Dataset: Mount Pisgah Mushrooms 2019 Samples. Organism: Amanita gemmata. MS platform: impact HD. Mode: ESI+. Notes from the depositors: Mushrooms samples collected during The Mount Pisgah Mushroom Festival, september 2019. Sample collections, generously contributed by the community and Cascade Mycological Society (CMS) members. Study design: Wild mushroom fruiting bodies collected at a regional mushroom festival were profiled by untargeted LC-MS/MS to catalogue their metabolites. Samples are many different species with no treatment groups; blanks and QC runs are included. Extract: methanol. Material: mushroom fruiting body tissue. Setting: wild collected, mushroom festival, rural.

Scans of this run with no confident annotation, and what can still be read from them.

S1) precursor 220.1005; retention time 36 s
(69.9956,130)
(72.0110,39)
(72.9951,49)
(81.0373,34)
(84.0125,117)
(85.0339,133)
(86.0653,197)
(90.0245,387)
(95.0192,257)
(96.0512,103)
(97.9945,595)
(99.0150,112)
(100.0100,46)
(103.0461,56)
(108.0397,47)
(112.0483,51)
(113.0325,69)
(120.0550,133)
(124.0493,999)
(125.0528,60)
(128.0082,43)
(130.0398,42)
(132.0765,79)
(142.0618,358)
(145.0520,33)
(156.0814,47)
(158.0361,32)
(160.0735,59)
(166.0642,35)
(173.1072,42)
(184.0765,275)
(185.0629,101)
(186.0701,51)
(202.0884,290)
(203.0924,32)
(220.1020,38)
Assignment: Mass differences fit H2O to 202.0884, H2O + NH3 to 185.0629.

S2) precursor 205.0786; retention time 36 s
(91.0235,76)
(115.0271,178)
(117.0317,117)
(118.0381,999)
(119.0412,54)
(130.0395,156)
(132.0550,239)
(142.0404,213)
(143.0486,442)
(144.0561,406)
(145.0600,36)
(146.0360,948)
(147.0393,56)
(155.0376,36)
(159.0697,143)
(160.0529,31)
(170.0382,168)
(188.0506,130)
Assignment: Mass differences fit NH3 to 188.0506.

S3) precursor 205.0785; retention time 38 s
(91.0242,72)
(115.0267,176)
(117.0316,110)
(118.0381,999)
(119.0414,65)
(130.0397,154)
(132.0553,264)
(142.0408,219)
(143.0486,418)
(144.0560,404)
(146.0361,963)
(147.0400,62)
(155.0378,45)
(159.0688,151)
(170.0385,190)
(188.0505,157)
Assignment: Mass differences fit NH3 to 188.0505.

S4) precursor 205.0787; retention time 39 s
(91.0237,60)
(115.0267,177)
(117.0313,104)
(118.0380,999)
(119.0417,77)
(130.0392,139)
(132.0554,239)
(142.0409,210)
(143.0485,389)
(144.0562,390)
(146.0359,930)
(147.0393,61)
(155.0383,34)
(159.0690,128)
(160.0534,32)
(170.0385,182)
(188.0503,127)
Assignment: No annotation.

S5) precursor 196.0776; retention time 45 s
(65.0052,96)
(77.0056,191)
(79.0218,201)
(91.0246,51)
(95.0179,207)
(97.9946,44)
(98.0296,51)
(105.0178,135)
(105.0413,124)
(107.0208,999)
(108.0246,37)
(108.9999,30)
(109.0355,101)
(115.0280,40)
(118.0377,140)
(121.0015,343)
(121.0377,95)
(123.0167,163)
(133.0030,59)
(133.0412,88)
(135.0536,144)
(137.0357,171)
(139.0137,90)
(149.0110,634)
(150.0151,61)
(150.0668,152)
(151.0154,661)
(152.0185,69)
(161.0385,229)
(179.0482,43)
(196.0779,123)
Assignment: No confident match or formula.

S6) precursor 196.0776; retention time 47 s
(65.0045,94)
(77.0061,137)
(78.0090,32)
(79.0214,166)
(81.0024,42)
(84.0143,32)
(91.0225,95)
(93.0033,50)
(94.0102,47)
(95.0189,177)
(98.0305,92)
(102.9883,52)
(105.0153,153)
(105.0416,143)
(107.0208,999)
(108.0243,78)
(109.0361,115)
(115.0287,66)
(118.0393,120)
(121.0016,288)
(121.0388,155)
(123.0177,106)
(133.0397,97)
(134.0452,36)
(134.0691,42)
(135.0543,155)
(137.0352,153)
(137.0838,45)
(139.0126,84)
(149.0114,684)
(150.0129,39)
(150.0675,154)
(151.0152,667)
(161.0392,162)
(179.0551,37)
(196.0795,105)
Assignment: Mass differences fit H2O + NH3 to 161.0392.

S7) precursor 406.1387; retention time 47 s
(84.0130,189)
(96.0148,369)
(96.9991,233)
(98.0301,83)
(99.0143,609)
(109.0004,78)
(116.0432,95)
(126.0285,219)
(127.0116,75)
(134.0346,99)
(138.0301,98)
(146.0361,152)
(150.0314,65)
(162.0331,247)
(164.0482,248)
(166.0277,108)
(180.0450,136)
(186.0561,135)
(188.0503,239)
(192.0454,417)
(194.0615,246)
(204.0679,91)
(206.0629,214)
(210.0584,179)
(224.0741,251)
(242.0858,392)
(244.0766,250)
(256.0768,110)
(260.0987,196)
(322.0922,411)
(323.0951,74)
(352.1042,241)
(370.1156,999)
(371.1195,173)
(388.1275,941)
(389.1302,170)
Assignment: Mass differences fit H2O to 388.1275, 2 H2O to 370.1156.

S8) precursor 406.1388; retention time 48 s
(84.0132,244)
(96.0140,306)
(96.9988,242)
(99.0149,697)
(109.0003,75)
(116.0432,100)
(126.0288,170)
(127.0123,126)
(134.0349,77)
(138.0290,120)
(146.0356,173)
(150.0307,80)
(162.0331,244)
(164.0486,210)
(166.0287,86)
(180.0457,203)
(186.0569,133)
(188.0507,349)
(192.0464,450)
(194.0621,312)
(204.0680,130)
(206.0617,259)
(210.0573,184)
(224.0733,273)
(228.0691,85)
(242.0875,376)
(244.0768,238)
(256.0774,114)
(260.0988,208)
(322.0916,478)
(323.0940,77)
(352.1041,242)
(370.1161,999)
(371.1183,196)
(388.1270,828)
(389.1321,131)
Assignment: Mass differences fit H2O to 388.1270, 2 H2O to 370.1161. Fragments with one fitting formula: 138.0290 C5H4N3O2+.

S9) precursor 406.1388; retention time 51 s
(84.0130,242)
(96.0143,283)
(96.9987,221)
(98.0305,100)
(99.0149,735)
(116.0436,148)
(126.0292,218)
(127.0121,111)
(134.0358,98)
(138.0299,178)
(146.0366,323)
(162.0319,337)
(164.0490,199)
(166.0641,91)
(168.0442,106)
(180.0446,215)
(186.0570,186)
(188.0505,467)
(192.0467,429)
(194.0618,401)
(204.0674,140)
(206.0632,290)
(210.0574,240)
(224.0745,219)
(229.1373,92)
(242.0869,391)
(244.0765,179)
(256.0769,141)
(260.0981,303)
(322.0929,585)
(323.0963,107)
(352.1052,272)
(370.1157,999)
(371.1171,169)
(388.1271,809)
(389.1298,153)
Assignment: Mass differences fit H2O to 388.1271, 2 H2O to 370.1157, 3 H2O to 352.1052.

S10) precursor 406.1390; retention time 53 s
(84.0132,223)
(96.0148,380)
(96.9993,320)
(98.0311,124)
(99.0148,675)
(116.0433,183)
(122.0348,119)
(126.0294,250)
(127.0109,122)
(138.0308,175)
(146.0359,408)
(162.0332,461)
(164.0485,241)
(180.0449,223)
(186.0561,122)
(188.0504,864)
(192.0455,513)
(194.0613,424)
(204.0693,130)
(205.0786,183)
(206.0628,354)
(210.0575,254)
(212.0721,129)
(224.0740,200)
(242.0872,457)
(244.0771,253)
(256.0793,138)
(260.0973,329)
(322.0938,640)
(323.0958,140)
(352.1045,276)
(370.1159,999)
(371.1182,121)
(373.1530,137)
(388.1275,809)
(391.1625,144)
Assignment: Mass differences fit H2O to 388.1275, 2 H2O to 370.1159. Fragments with one fitting formula: 122.0348 C5H4N3O+. Candidate ion formulas, none certain: C20H22F2N3O2S+ (score 0.31, explains 94%).

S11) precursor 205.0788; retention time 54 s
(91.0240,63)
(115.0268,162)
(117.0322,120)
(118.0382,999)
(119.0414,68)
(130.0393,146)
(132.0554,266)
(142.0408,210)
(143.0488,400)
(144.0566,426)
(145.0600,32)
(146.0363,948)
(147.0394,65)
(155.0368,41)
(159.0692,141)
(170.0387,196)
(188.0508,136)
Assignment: Mass differences fit NH3 to 188.0508.

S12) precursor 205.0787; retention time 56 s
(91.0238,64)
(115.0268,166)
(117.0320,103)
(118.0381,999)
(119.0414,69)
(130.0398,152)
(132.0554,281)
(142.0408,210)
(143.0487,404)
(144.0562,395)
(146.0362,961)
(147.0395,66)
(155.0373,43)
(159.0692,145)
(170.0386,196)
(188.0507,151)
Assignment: Mass differences fit NH3 to 188.0507.

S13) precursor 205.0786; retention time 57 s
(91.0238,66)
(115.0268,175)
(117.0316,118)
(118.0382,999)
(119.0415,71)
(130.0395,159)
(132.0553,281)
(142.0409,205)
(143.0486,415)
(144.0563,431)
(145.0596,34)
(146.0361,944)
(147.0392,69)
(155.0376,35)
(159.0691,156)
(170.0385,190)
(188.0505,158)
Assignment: Mass differences fit NH3 to 188.0505.

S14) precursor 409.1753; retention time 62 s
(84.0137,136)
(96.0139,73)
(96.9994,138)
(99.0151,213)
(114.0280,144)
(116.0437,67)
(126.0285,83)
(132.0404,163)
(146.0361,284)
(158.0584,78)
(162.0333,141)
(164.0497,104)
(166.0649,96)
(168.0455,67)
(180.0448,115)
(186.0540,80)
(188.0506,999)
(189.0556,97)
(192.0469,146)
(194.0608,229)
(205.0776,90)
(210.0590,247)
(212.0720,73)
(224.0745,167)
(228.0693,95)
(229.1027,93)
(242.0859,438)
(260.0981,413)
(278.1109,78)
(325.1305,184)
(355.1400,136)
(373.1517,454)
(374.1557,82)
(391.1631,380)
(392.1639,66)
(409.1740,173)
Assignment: Mass differences fit H2O to 391.1631, 2 H2O to 373.1517.

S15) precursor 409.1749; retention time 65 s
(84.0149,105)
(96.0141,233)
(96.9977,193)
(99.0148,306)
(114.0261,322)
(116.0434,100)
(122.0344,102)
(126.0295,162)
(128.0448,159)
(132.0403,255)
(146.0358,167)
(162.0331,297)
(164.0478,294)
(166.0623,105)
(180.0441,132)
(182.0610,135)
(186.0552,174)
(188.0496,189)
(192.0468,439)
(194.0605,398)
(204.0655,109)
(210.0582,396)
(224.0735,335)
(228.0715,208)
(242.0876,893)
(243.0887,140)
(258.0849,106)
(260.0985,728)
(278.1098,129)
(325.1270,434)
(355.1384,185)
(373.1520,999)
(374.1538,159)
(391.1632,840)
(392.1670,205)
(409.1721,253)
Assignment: Mass differences fit H2O to 391.1632, 2 H2O to 373.1520. Candidate ion formulas, none certain: C16H22FN8O4+ (score 0.79, explains 80%). If right, neutral C16H21FN8O4, [M+H]+. Under C16H22FN8O4+: assigned ions: 391.1632 C16H20FN8O3+, 373.1520 C16H18FN8O2+, 242.0876 C8H12N5O4+, 204.0655 C11H10NO3+, 166.0623 C4H9FN3O3+, 132.0403 C3H6N3O3+, 128.0448 C4H6N3O2+, 126.0295 C4H4N3O2+, 122.0344 C5H4N3O+.
